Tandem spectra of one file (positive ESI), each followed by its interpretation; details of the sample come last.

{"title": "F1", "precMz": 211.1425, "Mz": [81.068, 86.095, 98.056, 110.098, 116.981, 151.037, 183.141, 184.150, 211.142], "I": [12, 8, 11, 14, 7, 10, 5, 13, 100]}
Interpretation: Ion formula probably C11H19N2O2+. This scan alone may not settle the call. It comes off at 6.4 min.

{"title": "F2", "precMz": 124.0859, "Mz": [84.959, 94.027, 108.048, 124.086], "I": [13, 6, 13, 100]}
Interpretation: Ion formula probably C6H10N3+. This scan alone may not settle the call. It comes off at 6.4 min.

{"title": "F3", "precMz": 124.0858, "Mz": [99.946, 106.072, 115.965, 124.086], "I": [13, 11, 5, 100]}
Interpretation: Ion formula probably C6H10N3+. This scan alone may not settle the call. It comes off at 6.5 min.

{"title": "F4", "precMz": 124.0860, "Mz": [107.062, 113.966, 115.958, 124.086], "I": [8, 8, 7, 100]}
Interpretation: Ion formula probably C6H10N3+. It comes off at 6.7 min.

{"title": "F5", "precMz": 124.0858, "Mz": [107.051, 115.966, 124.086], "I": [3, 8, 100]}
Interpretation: Ion formula probably C6H10N3+. This scan alone may not settle the call. It comes off at 6.9 min.

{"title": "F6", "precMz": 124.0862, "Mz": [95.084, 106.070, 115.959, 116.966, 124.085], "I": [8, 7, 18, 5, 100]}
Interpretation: Ion formula probably C6H10N3+. It comes off at 7.0 min.

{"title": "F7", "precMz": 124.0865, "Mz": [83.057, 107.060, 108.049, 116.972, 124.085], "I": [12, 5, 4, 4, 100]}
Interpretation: Composition C6H10N3+; not identified further. It comes off at 7.3 min.

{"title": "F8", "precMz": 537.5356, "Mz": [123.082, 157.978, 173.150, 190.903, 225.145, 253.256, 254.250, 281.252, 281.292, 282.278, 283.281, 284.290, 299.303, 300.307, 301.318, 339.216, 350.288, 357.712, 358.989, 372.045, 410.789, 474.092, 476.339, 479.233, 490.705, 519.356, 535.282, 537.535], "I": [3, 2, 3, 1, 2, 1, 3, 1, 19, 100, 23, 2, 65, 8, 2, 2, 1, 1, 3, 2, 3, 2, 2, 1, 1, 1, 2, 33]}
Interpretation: [M+H]+ of C34H68N2O2; a weak lead is N-[2-(hexadecanoylamino)ethyl]hexadecanamide, CCCCCCCCCCCCCCCC(=O)NCCNC(=O)CCCCCCCCCCCCCCC or something close to it. Class: Fatty Acyls. This scan alone may not settle the call. (p = 0.63). It comes off at 7.4 min.
Chance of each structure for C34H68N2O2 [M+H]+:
- N-[2-(hexadecanoylamino)ethyl]hexadecanamide, CCCCCCCCCCCCCCCC(=O)NCCNC(=O)CCCCCCCCCCCCCCC, p=63%
- other, p=37%
Peak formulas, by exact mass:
- 281.292 C18H37N2+
- 282.278 C18H36NO+
- 299.303 C18H39N2O+
- 537.535 C34H69N2O2+ (precursor)

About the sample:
Source given for the study: Homo sapiens
MS platform: maXis
Extract: SPE, 100% methanol elution
Setting: aerobic
Method: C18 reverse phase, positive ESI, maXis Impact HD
Strain: Lactobacillus crispatus EX533959VC04
Material: culture supernatant
Medium: brain heart infusion broth
Study: HMP cultures full set
Accession: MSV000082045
